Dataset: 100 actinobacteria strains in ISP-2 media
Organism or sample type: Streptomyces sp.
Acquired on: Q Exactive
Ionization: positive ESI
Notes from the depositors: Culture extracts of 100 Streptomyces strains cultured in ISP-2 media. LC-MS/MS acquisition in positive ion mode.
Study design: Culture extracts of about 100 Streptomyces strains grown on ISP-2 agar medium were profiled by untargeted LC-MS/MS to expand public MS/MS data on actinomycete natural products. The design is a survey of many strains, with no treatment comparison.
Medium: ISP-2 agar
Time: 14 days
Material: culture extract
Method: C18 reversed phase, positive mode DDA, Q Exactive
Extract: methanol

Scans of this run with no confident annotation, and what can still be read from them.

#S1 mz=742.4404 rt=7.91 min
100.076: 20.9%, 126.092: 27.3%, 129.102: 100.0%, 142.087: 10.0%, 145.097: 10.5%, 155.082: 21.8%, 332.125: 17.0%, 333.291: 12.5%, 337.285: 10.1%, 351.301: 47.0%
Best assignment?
Tentatively Nocardimicin C, CCCCCCCCCCCC(OC(=O)C(CCCCN(O)C(C)=O)NC(=O)c1coc(-c2ccccc2O)n1)C(C)C(=O)NC1CCCCNC1=O or a related isomer (C39H59N5O9, [M+H]+). Likely class: Carboxylic acids and derivatives.
Ranked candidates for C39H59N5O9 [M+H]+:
  Nocardimicin C, CCCCCCCCCCCC(OC(=O)C(CCCCN(O)C(C)=O)NC(=O)c1coc(-c2ccccc2O)n1)C(C)C(=O)NC1CCCCNC1=O: 70%
  not listed: 30%
Peak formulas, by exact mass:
  100.076 C5H10NO+
  126.092 C7H12NO+
  129.102 C6H13N2O+
  142.087 C7H12NO2+
  145.097 C6H13N2O2+
  155.082 C7H11N2O2+
  332.125 C16H18N3O5+
  333.291 C21H37N2O+
  337.285 C20H37N2O2+
  351.301 C21H39N2O2+

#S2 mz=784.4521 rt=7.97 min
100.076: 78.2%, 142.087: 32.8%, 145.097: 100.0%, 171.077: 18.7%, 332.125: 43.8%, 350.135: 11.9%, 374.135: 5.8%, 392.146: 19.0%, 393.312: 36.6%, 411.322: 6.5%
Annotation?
Low-mass fragments fit 145.097 C6H13N2O2+, 142.087 C7H12NO2+, 100.076 C5H10NO+.

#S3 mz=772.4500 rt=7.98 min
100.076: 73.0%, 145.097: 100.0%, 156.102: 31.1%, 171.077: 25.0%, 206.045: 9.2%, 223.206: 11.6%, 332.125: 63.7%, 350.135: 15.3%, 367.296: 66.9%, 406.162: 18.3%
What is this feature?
Tentatively CCCCCCCCCCCC(OC(=O)C(CCCCN(O)C(=O)CC)NC(=O)c1coc(-c2ccccc2O)n1)C(C)C(=O)NC1CCCCN(O)C1=O or a related isomer (C40H61N5O10, [M+H]+). Likely class: Carboxylic acids and derivatives.
Ranked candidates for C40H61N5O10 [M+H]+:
  CCCCCCCCCCCC(OC(=O)C(CCCCN(O)C(=O)CC)NC(=O)c1coc(-c2ccccc2O)n1)C(C)C(=O)NC1CCCCN(O)C1=O: 26%
  not listed: 74%
Peak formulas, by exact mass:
  100.076 C5H10NO+
  145.097 C6H13N2O2+
  156.102 C8H14NO2+
  171.077 C7H11N2O3+
  223.206 C15H27O+
  332.125 C16H18N3O5+
  350.135 C16H20N3O6+
  367.296 C21H39N2O3+
  406.162 C19H24N3O7+

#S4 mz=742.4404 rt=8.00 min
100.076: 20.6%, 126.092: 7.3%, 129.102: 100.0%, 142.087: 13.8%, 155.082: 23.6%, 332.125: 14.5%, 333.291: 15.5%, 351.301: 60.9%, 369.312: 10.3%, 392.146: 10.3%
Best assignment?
Likely Nocardimicin C, CCCCCCCCCCCC(OC(=O)C(CCCCN(O)C(C)=O)NC(=O)c1coc(-c2ccccc2O)n1)C(C)C(=O)NC1CCCCNC1=O or a close isomer (C39H59N5O9, [M+H]+). Likely class: Carboxylic acids and derivatives.
Ranked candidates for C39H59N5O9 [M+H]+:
  Nocardimicin C, CCCCCCCCCCCC(OC(=O)C(CCCCN(O)C(C)=O)NC(=O)c1coc(-c2ccccc2O)n1)C(C)C(=O)NC1CCCCNC1=O: 70%
  not listed: 30%
Peak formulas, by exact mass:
  100.076 C5H10NO+
  126.092 C7H12NO+
  129.102 C6H13N2O+
  142.087 C7H12NO2+
  155.082 C7H11N2O2+
  332.125 C16H18N3O5+
  333.291 C21H37N2O+
  351.301 C21H39N2O2+
  369.312 C21H41N2O3+
  392.146 C18H22N3O7+

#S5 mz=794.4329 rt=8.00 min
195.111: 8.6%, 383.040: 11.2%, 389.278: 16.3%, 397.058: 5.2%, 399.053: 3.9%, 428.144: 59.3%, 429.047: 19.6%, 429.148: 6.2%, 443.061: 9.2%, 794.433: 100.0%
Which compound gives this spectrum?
Likely formula C40H61N5O10 ([M+Na]+, ion C40H61N5NaO10+). Likely class: Carboxylic acids and derivatives.
Ranked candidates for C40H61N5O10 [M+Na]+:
  CCCCCCCCCCCC(OC(=O)C(CCCCN(O)C(=O)CC)NC(=O)c1coc(-c2ccccc2O)n1)C(C)C(=O)NC1CCCCN(O)C1=O: 18%
  not listed: 82%
Peak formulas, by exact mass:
  195.111 C8H16N2NaO2+
  794.433 precursor

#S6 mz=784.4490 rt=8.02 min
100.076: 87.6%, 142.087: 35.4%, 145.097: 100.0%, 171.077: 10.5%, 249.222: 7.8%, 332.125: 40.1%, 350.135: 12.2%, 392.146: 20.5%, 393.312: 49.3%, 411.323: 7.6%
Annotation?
Low-mass fragments fit 142.087 C7H12NO2+, 100.076 C5H10NO+.

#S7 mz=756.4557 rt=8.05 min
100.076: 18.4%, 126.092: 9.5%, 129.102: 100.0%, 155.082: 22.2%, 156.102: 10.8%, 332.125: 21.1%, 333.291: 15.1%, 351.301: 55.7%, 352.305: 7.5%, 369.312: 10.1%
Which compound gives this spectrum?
Likely formula C40H61N5O9 ([M+H]+, ion C40H62N5O9+). Likely class: Carboxylic acids and derivatives.
Peak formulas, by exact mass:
  100.076 C5H10NO+
  126.092 C7H12NO+
  129.102 C6H13N2O+
  155.082 C7H11N2O2+
  156.102 C8H14NO2+
  332.125 C16H18N3O5+
  333.291 C21H37N2O+
  351.301 C21H39N2O2+
  369.312 C21H41N2O3+

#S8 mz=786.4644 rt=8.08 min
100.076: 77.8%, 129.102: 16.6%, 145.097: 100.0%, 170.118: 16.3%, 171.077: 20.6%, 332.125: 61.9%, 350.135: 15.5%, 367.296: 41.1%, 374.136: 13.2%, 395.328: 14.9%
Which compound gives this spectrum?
Tentatively Nocardimicin D, CCCCCCCCCCCCCC(OC(=O)C(CCCCN(O)C(C)=O)NC(=O)c1coc(-c2ccccc2O)n1)C(C)C(=O)NC1CCCCN(O)C1=O or a related isomer (C41H63N5O10, [M+H]+). Likely class: Carboxylic acids and derivatives.
Peak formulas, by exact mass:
  100.076 C5H10NO+
  129.102 C6H13N2O+
  145.097 C6H13N2O2+
  170.118 C9H16NO2+
  171.077 C7H11N2O3+
  332.125 C16H18N3O5+
  350.135 C16H20N3O6+
  367.296 C21H39N2O3+
  395.328 C23H43N2O3+

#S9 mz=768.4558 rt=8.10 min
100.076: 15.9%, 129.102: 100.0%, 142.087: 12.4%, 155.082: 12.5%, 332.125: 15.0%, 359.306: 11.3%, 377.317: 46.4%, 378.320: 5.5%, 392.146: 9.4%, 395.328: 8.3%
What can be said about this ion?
Best ion formula, uncertain: C41H62N5O9+.
Peak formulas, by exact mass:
  100.076 C5H10NO+
  129.102 C6H13N2O+
  142.087 C7H12NO2+
  155.082 C7H11N2O2+
  332.125 C16H18N3O5+
  359.306 C23H39N2O+
  377.317 C23H41N2O2+
  392.146 C18H22N3O7+
  395.328 C23H43N2O3+

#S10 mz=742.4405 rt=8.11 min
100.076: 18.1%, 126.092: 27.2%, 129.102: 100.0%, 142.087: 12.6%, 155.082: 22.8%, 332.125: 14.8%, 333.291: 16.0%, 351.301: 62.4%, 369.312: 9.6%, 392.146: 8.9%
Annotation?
Tentatively Nocardimicin C, CCCCCCCCCCCC(OC(=O)C(CCCCN(O)C(C)=O)NC(=O)c1coc(-c2ccccc2O)n1)C(C)C(=O)NC1CCCCNC1=O or a related isomer (C39H59N5O9, [M+H]+). Likely class: Carboxylic acids and derivatives.
Ranked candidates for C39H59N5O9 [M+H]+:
  Nocardimicin C, CCCCCCCCCCCC(OC(=O)C(CCCCN(O)C(C)=O)NC(=O)c1coc(-c2ccccc2O)n1)C(C)C(=O)NC1CCCCNC1=O: 69%
  not listed: 31%
Peak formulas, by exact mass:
  100.076 C5H10NO+
  126.092 C7H12NO+
  129.102 C6H13N2O+
  142.087 C7H12NO2+
  155.082 C7H11N2O2+
  332.125 C16H18N3O5+
  333.291 C21H37N2O+
  351.301 C21H39N2O2+
  369.312 C21H41N2O3+
  392.146 C18H22N3O7+

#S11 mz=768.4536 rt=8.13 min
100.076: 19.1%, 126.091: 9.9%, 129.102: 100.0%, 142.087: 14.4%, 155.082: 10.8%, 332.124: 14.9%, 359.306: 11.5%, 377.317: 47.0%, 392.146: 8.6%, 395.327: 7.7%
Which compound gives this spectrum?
Best ion formula, uncertain: C41H62N5O9+.
Peak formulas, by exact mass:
  100.076 C5H10NO+
  126.091 C7H12NO+
  129.102 C6H13N2O+
  142.087 C7H12NO2+
  155.082 C7H11N2O2+
  332.124 C16H18N3O5+
  359.306 C23H39N2O+
  377.317 C23H41N2O2+
  392.146 C18H22N3O7+
  395.327 C23H43N2O3+

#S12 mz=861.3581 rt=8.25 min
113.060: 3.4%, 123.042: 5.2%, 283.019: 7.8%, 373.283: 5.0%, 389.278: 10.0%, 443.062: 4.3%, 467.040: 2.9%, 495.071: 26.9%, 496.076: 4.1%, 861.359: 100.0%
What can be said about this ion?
Low-mass fragments fit 113.060 C6H9O2+.

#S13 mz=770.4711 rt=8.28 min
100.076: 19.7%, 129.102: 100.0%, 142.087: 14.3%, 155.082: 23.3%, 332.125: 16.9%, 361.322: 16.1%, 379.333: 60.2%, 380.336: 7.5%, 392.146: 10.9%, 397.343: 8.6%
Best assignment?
Tentatively Nocardimicin E, CCCCCCCCCCCCCC(OC(=O)C(CCCCN(O)C(C)=O)NC(=O)c1coc(-c2ccccc2O)n1)C(C)C(=O)NC1CCCCNC1=O or a related isomer (C41H63N5O9, [M+H]+). Likely class: Carboxylic acids and derivatives.
Ranked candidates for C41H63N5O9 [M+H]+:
  Nocardimicin E, CCCCCCCCCCCCCC(OC(=O)C(CCCCN(O)C(C)=O)NC(=O)c1coc(-c2ccccc2O)n1)C(C)C(=O)NC1CCCCNC1=O: 36%
  not listed: 64%
Peak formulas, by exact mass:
  100.076 C5H10NO+
  129.102 C6H13N2O+
  142.087 C7H12NO2+
  155.082 C7H11N2O2+
  332.125 C16H18N3O5+
  361.322 C23H41N2O+
  379.333 C23H43N2O2+
  392.146 C18H22N3O7+
  397.343 C23H45N2O3+

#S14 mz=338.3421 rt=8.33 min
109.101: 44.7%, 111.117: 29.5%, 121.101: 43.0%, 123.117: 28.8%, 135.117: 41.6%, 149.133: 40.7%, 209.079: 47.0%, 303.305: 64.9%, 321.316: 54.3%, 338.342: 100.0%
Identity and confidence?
Tentatively the lipid FA 22:1 amide (C22H43NO, [M+H]+).
Peak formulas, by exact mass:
  109.101 C8H13+
  111.117 C8H15+
  121.101 C9H13+
  123.117 C9H15+
  135.117 C10H15+
  149.133 C11H17+ (C11H27NO lost)
  303.305 C22H39+ (H2O + NH3 lost)
  321.316 C22H41O+ (NH3 lost)
  338.342 precursor

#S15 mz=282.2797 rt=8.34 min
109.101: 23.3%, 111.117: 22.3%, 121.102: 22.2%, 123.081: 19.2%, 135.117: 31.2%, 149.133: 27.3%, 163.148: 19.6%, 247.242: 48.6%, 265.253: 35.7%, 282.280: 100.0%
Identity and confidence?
Tentatively the lipid FA 18:1 amide (C18H35NO, [M+H]+).
Peak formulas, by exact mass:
  109.101 C8H13+ (C10H23NO lost)
  111.117 C8H15+ (C10H21NO lost)
  121.102 C9H13+ (C9H23NO lost)
  123.081 C8H11O+ (C10H25N lost)
  135.117 C10H15+ (C8H21NO lost)
  149.133 C11H17+ (C7H19NO lost)
  247.242 C18H31+ (H2O + NH3 lost)
  265.253 C18H33O+ (NH3 lost)
  282.280 precursor
